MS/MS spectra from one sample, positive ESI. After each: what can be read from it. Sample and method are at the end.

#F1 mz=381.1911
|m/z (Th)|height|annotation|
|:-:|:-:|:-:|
|381.1911|1000|C20H29O7+ (precursor)|
|363.1791|658||
|285.1487|577|C18H21O3+ (C2H8O4 lost)|
|303.1591|560|C18H23O4+ (C2H6O3 lost)|
|243.1385|542|C16H19O2+|
|123.0804|536|C8H11O+|
|119.0857|533|C9H11+|
|107.0855|531|C8H11+|
|161.0963|523|C11H13O+|
|157.1012|512|C12H13+|
Ion C20H29O7+, likely [M+H]+ of C20H28O7; structure open. Observed at 7.6 min.

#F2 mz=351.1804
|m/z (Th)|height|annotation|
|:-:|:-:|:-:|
|351.1813|1000|C19H27O6+ (precursor)|
|291.1232|764|C16H19O5+ (C3H8O lost)|
|333.1706|710|C19H25O5+ (H2O lost)|
|333.1333|627||
|287.1644|577|C18H23O3+ (CH2O2 + H2O lost)|
|315.1593|527|C19H23O4+ (2 H2O lost)|
|245.1176|481|C15H17O3+|
|305.1386|480|C17H21O5+ (C2H6O lost)|
|287.1286|455|C17H19O4+ (C2H8O2 lost)|
|259.1333|429|C16H19O3+ (C3H8O3 lost)|
Ion C19H27O6+, likely [M+H]+ of C19H26O6; structure open. Observed at 6.0 min.

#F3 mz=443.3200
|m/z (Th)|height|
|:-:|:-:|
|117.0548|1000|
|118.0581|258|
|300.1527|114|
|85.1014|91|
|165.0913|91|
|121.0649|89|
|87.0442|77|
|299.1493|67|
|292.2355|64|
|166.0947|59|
Ion C24H44NO6+, likely [M+NH4]+ of C24H40O6; structure open. The selected precursor is its M+1 isotope peak. Observed at 11.0 min.

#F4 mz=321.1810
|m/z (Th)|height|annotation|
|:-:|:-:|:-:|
|164.0707|1000|C9H10NO2+|
|138.0914|244|C8H12NO+|
|196.0969|241|C10H14NO3+|
|152.0707|192|C8H10NO2+|
|136.0758|118|C8H10NO+|
|303.1600|95||
|257.1540|66||
|275.1646|59||
|275.1285|52|C16H19O4+ (CH6N2 lost)|
|215.1073|49|C14H15O2+|
Best ion formula, uncertain: C17H25N2O4+. Observed at 5.9 min.

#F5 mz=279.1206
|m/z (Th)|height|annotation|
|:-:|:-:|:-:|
|223.0580|1000|C9H12NaO5+ (C4H8 lost)|
|279.1229|125|C13H20NaO5+ (precursor)|
|261.1490|123||
|219.1380|112||
|233.1536|101||
|159.1169|90|C12H15+|
|105.0700|89|C8H9+|
|205.1225|86|C13H17O2+ (H3NaO3 lost)|
|201.1275|84||
|145.1013|83|C11H13+|
Best ion formula, uncertain: C13H20NaO5+. Observed at 8.8 min.

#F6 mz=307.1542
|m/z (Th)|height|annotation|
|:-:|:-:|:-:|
|217.0497|1000||
|307.1539|854|C17H23O5+ (precursor)|
|289.1437|556|C17H21O4+ (H2O lost)|
|289.1074|549||
|289.1798|485||
|145.1012|427|C11H13+|
|173.0962|401|C12H13O+|
|229.1223|397|C15H17O2+ (C2H6O3 lost)|
|247.1332|395|C15H19O3+ (C2H4O2 lost)|
|243.1380|374|C16H19O2+ (CH2O2 + H2O lost)|
Ion C17H23O5+, likely [M+H]+ of C17H22O5; structure open. Observed at 6.7 min.
Structure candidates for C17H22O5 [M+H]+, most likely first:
  Tenulin, CC1CC2OC(=O)C3(C)C2C(OC3(C)O)C2(C)C(=O)C=CC12 (0.34)
  Arnicolide A, CC(=O)OC1C2C(CC(C)C3C=CC(=O)C31C)OC(=O)C2C (0.08)
  something else (0.58)

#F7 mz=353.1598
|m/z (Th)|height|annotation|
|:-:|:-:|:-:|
|353.1582|1000|C18H25O7+ (precursor)|
|139.0754|630|C8H11O2+|
|275.1283|543|C16H19O4+ (C2H6O3 lost)|
|215.1072|516|C14H15O2+|
|335.1488|504|C18H23O6+ (H2O lost)|
|229.1225|487|C15H17O2+|
|317.1750|454||
|335.1855|451||
|173.0963|446|C12H13O+|
|307.1546|440|C17H23O5+ (CH2O2 lost)|
Ion C18H25O7+, likely [M+H]+ of C18H24O7; structure open. This scan alone may not settle the call. Observed at 7.0 min.

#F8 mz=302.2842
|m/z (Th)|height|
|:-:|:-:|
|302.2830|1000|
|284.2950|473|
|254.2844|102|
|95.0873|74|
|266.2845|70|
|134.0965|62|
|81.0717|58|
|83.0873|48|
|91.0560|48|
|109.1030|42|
The ion is C21H36N+. This scan alone may not settle the call. Observed at 10.3 min.

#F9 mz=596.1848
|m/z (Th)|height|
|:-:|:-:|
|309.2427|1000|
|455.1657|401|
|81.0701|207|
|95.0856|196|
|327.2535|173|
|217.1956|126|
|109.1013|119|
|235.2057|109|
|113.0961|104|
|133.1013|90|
Neutral losses: C2H8NO4P to 455.1657. Small ions: 133.1013 C10H13+, 113.0961 C7H13O+, 109.1013 C8H13+, 95.0856 C7H11+, 81.0701 C6H9+. Formula: undetermined. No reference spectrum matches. Observed at 9.0 min.

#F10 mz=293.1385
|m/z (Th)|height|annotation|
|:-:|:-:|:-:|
|293.1399|1000|C16H21O5+ (precursor)|
|275.1297|511||
|247.1331|451|C15H19O3+ (CH2O2 lost)|
|187.1118|397|C13H15O+|
|229.1225|393|C15H17O2+ (CH2O2 + H2O lost)|
|215.1065|355|C14H15O2+ (C2H6O3 lost)|
|159.1170|342|C12H15+|
|233.1158|333||
|145.1013|317|C11H13+|
|173.0962|314|C12H13O+|
The ion is C16H21O5+. Observed at 5.9 min.

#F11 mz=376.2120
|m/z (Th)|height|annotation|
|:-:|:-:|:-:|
|135.0805|1000|C9H11O+|
|376.2104|992|C21H30NO5+ (precursor)|
|209.1173|658|C12H17O3+|
|173.0962|240|C12H13O+|
|358.2387|205||
|316.2271|173||
|253.1068|112|C13H17O5+|
|234.1490|106|C14H20NO2+|
|161.0961|74|C11H13O+|
|341.1227|67||
[M+NH4]+ of C21H26O5; probably Bisphenol A (2,3-dihydroxypropyl) glycidyl ether, CC(C)(c1ccc(OCC(O)CO)cc1)c1ccc(OCC2CO2)cc1 or a near isomer. Likely class: Benzene and substituted derivatives. Observed at 5.6 min.
Structure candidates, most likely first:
  Bisphenol A (2,3-dihydroxypropyl) glycidyl ether, CC(C)(c1ccc(OCC(O)CO)cc1)c1ccc(OCC2CO2)cc1 as [M+NH4]+ (0.22)
  CC(C)(c1ccc(OCC(O)CN)cc1)c1ccc(OCC(O)CO)cc1 as [M+H]+ (0.09)
  something else (0.69)

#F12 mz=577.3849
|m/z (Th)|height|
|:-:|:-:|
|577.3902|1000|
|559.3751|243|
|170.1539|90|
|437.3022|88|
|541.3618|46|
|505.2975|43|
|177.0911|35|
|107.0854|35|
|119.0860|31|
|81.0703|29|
Neutral losses: H2O to 559.3751. Small ions: 170.1539 C10H20NO+, 119.0860 C9H11+, 107.0854 C8H11+, 81.0703 C6H9+. Formula: undetermined. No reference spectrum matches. Observed at 8.2 min.

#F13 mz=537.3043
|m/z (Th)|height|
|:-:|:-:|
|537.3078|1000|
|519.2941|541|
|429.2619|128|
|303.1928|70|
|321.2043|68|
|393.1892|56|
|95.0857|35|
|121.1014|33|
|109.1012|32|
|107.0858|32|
Neutral losses: H2O to 519.2941. Formula candidates: C27H46NaO9+ (100% of fragment height). The first would be C27H46O9 as [M+Na]+. Assuming C27H46NaO9+: assigned ions: 519.2941 C27H44NaO8+, 429.2619 C24H38NaO5+, 393.1892 C19H30NaO7+, 321.2043 C17H30NaO4+, 303.1928 C17H28NaO3+, 121.1014 C9H13+, 109.1012 C8H13+, 107.0858 C8H11+, 95.0857 C7H11+. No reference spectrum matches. Observed at 9.7 min.

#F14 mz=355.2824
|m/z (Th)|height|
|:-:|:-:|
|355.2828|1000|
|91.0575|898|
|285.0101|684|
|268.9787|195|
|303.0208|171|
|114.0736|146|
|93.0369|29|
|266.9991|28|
The ion is C19H40NaO4+. Another ion of the same compound would help confirm this. Much of the strong signal is not assigned to this ion. Observed at 11.2 min.

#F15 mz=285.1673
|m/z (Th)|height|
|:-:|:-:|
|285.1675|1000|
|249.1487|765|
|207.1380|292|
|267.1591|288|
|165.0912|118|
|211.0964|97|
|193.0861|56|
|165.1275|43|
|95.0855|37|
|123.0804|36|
Formula: undetermined. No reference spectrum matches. Observed at 8.0 min.

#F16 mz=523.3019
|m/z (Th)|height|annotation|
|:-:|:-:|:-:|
|523.3033|1000|C27H43N2O8+ (precursor)|
|473.2650|194|C26H37N2O6+ (CH6O2 lost)|
|423.2856|157|C23H39N2O5+|
|178.1228|71|C11H16NO+|
|114.0914|67|C6H12NO+|
|133.1011|63|C10H13+|
|93.0700|59|C7H9+|
|196.1335|58|C11H18NO2+|
|119.0856|58|C9H11+|
|94.0653|56|C6H8N+|
Best ion formula, uncertain: C27H43N2O8+. Observed at 5.6 min.

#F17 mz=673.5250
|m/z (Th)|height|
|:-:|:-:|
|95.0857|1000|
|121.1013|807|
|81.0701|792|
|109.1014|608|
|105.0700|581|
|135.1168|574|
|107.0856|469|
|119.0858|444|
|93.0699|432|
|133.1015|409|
Formula candidates: C38H73O9+ (100% of fragment height). The first would be C38H72O9 as [M+H]+. Assuming C38H73O9+: assigned ions: 135.1168 C10H15+, 133.1015 C10H13+, 121.1013 C9H13+, 119.0858 C9H11+, 109.1014 C8H13+, 107.0856 C8H11+, 105.0700 C8H9+, 95.0857 C7H11+, 93.0699 C7H9+, 81.0701 C6H9+. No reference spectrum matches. Observed at 9.7 min.

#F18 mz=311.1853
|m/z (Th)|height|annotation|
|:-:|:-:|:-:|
|129.0547|1000|C6H9O3+|
|101.0598|848|C5H9O2+|
|237.1115|791|C13H17O4+ (C4H10O lost)|
|275.1647|627|C17H23O3+ (2 H2O lost)|
|191.1067|565|C12H15O2+|
|233.1537|528|C15H21O2+ (C2H6O3 lost)|
|293.1773|502||
|261.1486|468|C16H21O3+ (CH6O2 lost)|
|279.1596|467|C16H23O4+ (CH4O lost)|
|219.1017|453||
Ion C17H27O5+, likely [M+H]+ of C17H26O5; structure open. Observed at 8.9 min.

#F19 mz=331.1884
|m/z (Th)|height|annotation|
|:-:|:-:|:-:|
|331.1888|1000|C18H28NaO4+ (precursor)|
|275.1257|310|C14H20NaO4+ (C4H8 lost)|
|90.0551|279||
|95.0856|202|C7H11+|
|170.1080|194||
|169.1045|144||
|109.1013|141|C8H13+|
|313.2734|139||
|81.0701|128|C6H9+|
|230.1292|98||
Best ion formula, uncertain: C18H28NaO4+. Observed at 10.5 min.

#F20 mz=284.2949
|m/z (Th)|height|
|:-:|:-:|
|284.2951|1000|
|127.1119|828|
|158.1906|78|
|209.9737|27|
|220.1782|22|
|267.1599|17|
Formula candidates: C18H38NO+ (48% of fragment height). The first would be C18H37NO as [M+H]+. Assuming C18H38NO+: fragment formulas: 158.1906 C10H24N+, 127.1119 C8H15O+. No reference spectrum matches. Observed at 8.7 min.

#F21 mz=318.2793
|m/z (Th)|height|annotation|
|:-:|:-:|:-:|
|318.2785|1000|C21H36NO+ (precursor)|
|91.0543|406|C7H7+|
|226.2168|279|C14H28NO+ (C7H8 lost)|
|300.1649|23||
|272.1713|19||
|277.1424|18||
|95.0855|16||
|191.1071|14||
|269.1380|14||
|300.1995|13||
Ion C21H36NO+, likely [M]+ of C21H36NO; structure open. Observed at 8.2 min.
Structure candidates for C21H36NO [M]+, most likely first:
  CCCCCCC(=O)CCCCC[N+](C)(C)Cc1ccccc1 (in silico) (0.18)
  something else (0.82)

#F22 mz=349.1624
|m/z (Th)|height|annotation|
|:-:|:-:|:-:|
|91.0543|1000|C7H7+|
|349.1625|723|C17H26NaO6+ (precursor)|
|85.1014|613|C6H13+|
|247.0943|584|C12H16NaO4+|
|107.0856|455|C8H11+|
|109.1013|400|C8H13+|
|92.0577|398||
|121.1012|386|C9H13+|
|119.0856|384|C9H11+|
|165.0912|369|C10H13O2+|
Best ion formula, uncertain: C17H26NaO6+. Observed at 10.2 min.

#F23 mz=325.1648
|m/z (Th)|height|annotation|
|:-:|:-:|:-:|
|223.0964|1000|C12H15O4+|
|241.1068|831|C12H17O5+ (C5H8O lost)|
|121.1012|529|C9H13+|
|123.0805|525|C8H11O+|
|177.0911|508|C11H13O2+|
|107.0856|506|C8H11+|
|95.0856|490|C7H11+|
|145.1011|439|C11H13+|
|97.0649|437|C6H9O+|
|207.1374|436|C13H19O2+|
Ion C17H25O6+, likely [M+H]+ of C17H24O6; structure open. Observed at 8.9 min.
Structure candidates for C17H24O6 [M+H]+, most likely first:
  CC1CCC2C3(CCC(=O)O3)COC3OC4(C)CCC1C32OO4 (0.15)
  COC(=O)C1=C(C)C2CCC(C)C3CCC4(C)OOC23C(O1)O4 (0.04)
  something else (0.81)

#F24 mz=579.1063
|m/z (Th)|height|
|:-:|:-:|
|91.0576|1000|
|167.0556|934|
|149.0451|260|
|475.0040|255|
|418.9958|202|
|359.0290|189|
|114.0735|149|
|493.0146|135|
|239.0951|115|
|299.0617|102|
Likely siloxane background ion. Observed at 11.3 min.

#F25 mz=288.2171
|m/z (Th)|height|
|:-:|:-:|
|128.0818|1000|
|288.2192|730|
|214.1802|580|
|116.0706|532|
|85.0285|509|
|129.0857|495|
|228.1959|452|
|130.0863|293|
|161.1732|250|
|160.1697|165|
Neutral losses: C2H4O2 to 228.1959. Small ions: 160.1697 C9H22NO+, 130.0863 C6H12NO2+, 116.0706 C5H10NO2+, 85.0285 C4H5O2+. Formula: undetermined. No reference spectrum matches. Observed at 6.1 min.

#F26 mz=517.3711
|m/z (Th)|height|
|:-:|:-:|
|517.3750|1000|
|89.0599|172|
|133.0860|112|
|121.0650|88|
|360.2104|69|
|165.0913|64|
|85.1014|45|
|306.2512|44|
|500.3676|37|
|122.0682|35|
Small ions: 165.0913 C10H13O2+, 133.0860 C6H13O3+, 121.0650 C8H9O+, 89.0599 C4H9O2+, 85.1014 C6H13+. Formula: undetermined. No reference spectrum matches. Observed at 10.9 min.

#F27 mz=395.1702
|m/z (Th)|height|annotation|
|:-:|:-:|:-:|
|164.0706|1000||
|196.0969|916||
|395.1706|411|C20H27O8+ (precursor)|
|377.1605|313|C20H25O7+ (H2O lost)|
|331.1544|265|C19H23O5+ (CH2O2 + H2O lost)|
|317.1391|243|C18H21O5+ (C2H6O3 lost)|
|359.1488|240|C20H23O6+ (2 H2O lost)|
|313.1438|215|C19H21O4+ (CH6O4 lost)|
|271.1334|214|C17H19O3+|
|363.1526|202||
Ion C20H27O8+, likely [M+H]+ of C20H26O8; structure open. Observed at 6.0 min.

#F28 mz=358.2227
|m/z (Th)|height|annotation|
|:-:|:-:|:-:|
|241.2359|1000||
|225.1124|487|C12H17O4+|
|165.0912|410|C10H13O2+|
|240.2325|359|C15H30NO+|
|207.1018|353||
|309.1699|281|C17H25O5+ (CH7NO lost)|
|323.1858|150|C18H27O5+ (H2O + NH3 lost)|
|179.1068|120|C11H15O2+|
|291.1593|85|C17H23O4+ (CH9NO2 lost)|
|183.0654|66|C9H11O4+|
The ion is C18H32NO6+. Observed at 9.3 min.

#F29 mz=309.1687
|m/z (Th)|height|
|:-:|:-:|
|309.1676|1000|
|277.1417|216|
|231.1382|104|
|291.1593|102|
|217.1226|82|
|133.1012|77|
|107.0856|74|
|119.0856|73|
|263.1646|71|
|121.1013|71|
Neutral losses: H2O to 291.1593, CH4O to 277.1417. Small ions: 133.1012 C10H13+, 121.1013 C9H13+, 119.0856 C9H11+, 107.0856 C8H11+. Formula: undetermined. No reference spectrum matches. Observed at 8.3 min.

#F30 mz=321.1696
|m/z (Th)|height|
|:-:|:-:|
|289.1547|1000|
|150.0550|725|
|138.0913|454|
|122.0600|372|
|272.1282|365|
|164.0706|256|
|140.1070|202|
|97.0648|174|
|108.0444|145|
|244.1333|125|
Reads as calcium adduct ion (CaC12H29N2O5+). Observed at 6.8 min.

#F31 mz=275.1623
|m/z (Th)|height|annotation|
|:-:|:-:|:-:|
|275.1628|1000|C15H24NaO3+ (precursor)|
|229.1591|227||
|257.1541|166||
|199.1121|156||
|215.1434|142|C15H19O+ (H5NaO2 lost)|
|187.1483|123|C14H19+ (CH5NaO3 lost)|
|161.0944|123|C9H14NaO+|
|159.1171|122|C12H15+|
|145.1013|111|C11H13+|
|257.1902|98||
Best ion formula, uncertain: C15H24NaO3+. Another ion of the same compound would help confirm this. Observed at 9.6 min.

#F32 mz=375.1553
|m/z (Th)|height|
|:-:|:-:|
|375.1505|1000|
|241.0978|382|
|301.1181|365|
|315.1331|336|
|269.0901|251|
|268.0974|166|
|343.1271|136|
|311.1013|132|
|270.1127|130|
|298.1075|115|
Neutral losses: C2H4O2 to 315.1331. Formula: undetermined. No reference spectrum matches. Observed at 6.2 min.

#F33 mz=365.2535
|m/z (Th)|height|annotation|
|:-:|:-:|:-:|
|265.0814|1000||
|146.9818|882||
|139.1118|844|C9H15O+|
|183.1381|816|C11H19O2+|
|89.0598|637|C4H9O2+|
|247.0711|569||
|121.1013|558|C9H13+|
|347.1833|451||
|81.0701|396|C6H9+|
|93.0700|380|C7H9+|
Ion C18H37O7+, likely [M+H]+ of C18H36O7; structure open. Observed at 8.2 min.

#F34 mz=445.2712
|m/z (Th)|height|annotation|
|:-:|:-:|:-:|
|240.2325|1000|C15H30NO+|
|206.0461|710|C5H13NNaO4S+|
|445.2729|405|C20H42N2NaO5S+ (precursor)|
|307.2723|185|C17H36N2NaO+|
|84.0810|52|C5H10N+|
|95.0857|49|C7H11+|
|109.1013|39||
|188.0352|34||
|119.0856|33||
|183.1745|31||
Tentatively CCCCCCCCCCCC(=O)NCCC[N+](C)(C)CC(O)CS(=O)(=O)[O-] or a related isomer (C20H42N2O5S, [M+Na]+). Observed at 8.5 min.
Structure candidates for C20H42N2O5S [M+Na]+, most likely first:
  CCCCCCCCCCCC(=O)NCCC[N+](C)(C)CC(O)CS(=O)(=O)[O-] (0.69)
  something else (0.31)

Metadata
Source given for the study: environmental samples
Mass spectrometer: Q Exactive
This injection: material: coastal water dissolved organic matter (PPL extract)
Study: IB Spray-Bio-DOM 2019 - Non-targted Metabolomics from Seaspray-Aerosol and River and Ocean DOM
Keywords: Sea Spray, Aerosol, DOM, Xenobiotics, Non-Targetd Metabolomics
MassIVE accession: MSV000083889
